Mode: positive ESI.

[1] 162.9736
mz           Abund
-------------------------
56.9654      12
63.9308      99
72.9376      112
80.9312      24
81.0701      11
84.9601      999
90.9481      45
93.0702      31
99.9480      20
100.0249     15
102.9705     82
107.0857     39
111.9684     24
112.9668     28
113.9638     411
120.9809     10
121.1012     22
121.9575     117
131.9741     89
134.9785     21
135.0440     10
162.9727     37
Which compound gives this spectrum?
Likely inorganic or metal-containing ion. Confidence 0.80. RT = 4.7 min

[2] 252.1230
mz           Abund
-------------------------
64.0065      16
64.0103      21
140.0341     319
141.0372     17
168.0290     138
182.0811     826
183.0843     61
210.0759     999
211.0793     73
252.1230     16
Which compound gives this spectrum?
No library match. No formula scored well. Fragments with one fitting formula: 140.0341 C6H6NO3+. RT = 4.5 min

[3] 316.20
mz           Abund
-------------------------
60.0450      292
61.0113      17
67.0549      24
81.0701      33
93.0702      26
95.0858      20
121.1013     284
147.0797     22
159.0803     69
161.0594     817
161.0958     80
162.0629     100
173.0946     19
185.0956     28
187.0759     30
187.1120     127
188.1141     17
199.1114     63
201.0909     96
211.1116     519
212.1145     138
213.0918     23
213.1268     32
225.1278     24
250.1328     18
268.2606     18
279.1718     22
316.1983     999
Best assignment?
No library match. No formula scored well. Fragments with one fitting formula: 159.0803 C11H11O+, 121.1013 C9H13+. RT = 4.6 min

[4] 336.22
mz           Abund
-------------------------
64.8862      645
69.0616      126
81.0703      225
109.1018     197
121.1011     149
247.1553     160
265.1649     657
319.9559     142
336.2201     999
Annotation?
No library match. No formula scored well. Fragments with one fitting formula: 121.1011 C9H13+, 109.1018 C8H13+, 81.0703 C6H9+. RT = 4.5 min

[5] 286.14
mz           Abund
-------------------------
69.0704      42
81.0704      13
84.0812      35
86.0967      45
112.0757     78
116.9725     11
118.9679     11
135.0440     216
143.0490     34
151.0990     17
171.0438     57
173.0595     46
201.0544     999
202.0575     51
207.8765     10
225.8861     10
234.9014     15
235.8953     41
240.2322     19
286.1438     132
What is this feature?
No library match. No formula scored well. Fragments with one fitting formula: 112.0757 C6H10NO+. RT = 4.6 min

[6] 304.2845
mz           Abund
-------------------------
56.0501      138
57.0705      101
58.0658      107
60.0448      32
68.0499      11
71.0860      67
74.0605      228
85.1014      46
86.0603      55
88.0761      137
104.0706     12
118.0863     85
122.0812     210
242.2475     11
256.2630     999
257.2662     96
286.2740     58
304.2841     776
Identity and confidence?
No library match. No formula scored well. Fragments with one fitting formula: 122.0812 C4H12NO3+, 118.0863 C5H12NO2+, 88.0761 C4H10NO+, 86.0603 C4H8NO+, 74.0605 C3H8NO+, 71.0860 C5H11+. RT = 4.7 min

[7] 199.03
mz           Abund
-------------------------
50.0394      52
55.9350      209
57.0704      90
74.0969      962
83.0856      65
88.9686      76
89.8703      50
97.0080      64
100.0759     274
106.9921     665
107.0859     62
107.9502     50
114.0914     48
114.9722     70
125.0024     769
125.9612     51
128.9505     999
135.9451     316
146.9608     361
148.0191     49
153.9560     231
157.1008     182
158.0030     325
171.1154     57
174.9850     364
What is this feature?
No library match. No formula scored well. RT = 4.6 min

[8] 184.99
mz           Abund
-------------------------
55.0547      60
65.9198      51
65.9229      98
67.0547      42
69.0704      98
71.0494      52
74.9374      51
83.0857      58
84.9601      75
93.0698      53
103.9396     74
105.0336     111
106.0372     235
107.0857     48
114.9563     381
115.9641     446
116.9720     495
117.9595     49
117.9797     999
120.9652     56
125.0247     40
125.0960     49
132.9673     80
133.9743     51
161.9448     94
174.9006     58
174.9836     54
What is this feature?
Likely inorganic or metal-containing ion. Confidence 0.80. RT = 4.6 min

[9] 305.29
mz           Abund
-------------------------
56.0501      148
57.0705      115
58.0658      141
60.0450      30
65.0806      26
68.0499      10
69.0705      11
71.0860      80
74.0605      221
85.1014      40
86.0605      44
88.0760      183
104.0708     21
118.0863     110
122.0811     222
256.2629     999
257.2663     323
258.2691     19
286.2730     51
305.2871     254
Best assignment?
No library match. No formula scored well. Fragments with one fitting formula: 118.0863 C5H12NO2+, 88.0760 C4H10NO+, 74.0605 C3H8NO+, 71.0860 C5H11+. RT = 4.7 min

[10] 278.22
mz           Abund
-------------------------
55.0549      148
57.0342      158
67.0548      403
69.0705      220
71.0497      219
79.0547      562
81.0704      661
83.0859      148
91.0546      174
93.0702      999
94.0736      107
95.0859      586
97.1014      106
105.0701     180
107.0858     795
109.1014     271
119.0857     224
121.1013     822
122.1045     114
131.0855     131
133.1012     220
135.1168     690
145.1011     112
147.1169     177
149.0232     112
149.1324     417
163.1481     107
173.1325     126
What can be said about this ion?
Best ion formula, uncertain: C18H29O2+. The selected precursor is its M+1 isotope peak. Confidence 0.64. RT = 4.5 min

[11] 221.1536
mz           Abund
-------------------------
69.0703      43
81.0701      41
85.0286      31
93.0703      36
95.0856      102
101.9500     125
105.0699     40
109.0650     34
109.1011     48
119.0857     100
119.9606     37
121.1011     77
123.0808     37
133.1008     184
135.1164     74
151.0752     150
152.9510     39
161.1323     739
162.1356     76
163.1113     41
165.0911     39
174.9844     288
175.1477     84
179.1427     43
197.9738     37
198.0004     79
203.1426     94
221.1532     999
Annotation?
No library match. No formula scored well. Fragments with one fitting formula: 121.1011 C9H13+, 119.0857 C9H11+, 109.1011 C8H13+, 105.0699 C8H9+, 95.0856 C7H11+, 81.0701 C6H9+, 69.0703 C5H9+. RT = 4.7 min

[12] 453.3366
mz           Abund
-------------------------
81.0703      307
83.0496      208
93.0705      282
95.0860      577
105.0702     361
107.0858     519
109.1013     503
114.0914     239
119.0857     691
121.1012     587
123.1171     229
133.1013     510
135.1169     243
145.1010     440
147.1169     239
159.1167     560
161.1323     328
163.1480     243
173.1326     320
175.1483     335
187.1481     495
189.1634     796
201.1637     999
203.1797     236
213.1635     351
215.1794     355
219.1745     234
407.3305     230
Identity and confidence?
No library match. No formula scored well. Fragments with one fitting formula: 159.1167 C12H15+, 145.1010 C11H13+, 133.1013 C10H13+, 121.1012 C9H13+, 119.0857 C9H11+, 109.1013 C8H13+, 107.0858 C8H11+, 95.0860 C7H11+. RT = 4.5 min

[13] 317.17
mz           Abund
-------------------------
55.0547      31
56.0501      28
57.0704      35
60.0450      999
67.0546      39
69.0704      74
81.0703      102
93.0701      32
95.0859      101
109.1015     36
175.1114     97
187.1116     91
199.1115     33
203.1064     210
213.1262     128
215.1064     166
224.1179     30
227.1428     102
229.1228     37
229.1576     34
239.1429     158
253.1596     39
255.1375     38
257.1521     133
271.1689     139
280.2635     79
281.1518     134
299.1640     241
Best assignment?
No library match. No formula scored well. Fragments with one fitting formula: 95.0859 C7H11+, 81.0703 C6H9+, 69.0704 C5H9+. RT = 4.8 min

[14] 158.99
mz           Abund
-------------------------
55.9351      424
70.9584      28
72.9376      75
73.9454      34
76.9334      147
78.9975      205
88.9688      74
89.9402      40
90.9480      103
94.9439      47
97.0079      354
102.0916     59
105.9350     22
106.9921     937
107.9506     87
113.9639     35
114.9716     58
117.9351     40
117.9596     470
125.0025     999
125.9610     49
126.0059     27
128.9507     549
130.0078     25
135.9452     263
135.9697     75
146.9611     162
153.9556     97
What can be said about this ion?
Likely inorganic or metal-containing ion. Confidence 0.80. RT = 4.7 min

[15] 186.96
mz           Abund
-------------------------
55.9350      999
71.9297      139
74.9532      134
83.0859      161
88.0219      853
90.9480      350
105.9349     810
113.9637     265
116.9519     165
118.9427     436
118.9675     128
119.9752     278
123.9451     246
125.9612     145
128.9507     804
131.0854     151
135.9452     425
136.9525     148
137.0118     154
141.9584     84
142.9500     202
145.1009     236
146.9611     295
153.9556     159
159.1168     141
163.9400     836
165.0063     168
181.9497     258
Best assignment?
Likely inorganic or metal-containing ion. Confidence 0.80. RT = 4.7 min

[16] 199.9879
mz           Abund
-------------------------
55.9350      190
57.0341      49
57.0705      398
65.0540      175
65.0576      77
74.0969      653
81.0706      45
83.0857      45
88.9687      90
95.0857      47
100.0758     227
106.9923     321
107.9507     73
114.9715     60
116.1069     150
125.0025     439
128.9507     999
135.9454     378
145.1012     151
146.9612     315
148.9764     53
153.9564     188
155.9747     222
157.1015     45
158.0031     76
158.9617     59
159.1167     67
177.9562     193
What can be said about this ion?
Likely iron adduct ion: FeC5H8N2O3+. Confidence 0.96. RT = 4.6 min

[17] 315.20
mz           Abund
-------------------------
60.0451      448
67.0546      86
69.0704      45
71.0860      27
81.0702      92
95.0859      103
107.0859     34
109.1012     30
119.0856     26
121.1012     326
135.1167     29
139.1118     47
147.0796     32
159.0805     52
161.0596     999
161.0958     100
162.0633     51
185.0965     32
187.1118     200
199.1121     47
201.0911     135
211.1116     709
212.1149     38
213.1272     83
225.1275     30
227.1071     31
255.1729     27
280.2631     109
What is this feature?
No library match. No formula scored well. Fragments with one fitting formula: 121.1012 C9H13+, 95.0859 C7H11+, 81.0702 C6H9+, 67.0546 C5H7+. RT = 4.6 min

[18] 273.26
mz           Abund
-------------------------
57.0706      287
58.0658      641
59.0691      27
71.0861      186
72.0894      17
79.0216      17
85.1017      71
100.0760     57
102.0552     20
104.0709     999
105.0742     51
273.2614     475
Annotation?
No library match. No formula scored well. Fragments with one fitting formula: 85.1017 C6H13+, 71.0861 C5H11+. RT = 4.5 min

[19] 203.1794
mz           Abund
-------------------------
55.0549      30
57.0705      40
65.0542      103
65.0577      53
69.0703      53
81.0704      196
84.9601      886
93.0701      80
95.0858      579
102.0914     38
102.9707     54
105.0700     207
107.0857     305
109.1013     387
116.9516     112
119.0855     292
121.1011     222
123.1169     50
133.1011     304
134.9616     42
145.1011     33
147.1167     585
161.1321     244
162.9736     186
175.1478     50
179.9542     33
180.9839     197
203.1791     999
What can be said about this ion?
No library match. No formula scored well. Fragments with one fitting formula: 147.1167 C11H15+, 133.1011 C10H13+, 121.1011 C9H13+, 119.0855 C9H11+, 109.1013 C8H13+, 107.0857 C8H11+, 105.0700 C8H9+, 95.0858 C7H11+. RT = 4.8 min

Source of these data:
Species: Euphorbiaceae
MS platform: Q-Exactive Plus
Preparation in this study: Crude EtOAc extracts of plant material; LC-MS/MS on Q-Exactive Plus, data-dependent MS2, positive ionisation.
Setting: New Caledonia
Method: Q-Exactive Plus, ddMS2, positive mode
Extract: ethyl acetate
Material: plant crude extract
Study: New Caledonian Euphorbiaceae part2
MassIVE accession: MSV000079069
